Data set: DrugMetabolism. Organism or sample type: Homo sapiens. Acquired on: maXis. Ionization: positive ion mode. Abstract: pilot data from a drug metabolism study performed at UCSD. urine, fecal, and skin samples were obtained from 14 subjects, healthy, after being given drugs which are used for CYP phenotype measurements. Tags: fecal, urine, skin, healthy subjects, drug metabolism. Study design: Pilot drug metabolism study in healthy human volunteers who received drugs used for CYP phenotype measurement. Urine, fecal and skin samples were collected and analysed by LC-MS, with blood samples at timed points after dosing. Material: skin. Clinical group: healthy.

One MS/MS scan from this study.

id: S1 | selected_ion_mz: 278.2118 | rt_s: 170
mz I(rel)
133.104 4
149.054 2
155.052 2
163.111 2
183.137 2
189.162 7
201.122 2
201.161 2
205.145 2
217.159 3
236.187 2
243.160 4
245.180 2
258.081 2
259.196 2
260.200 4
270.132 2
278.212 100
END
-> Ion formula probably C17H28NO2+.
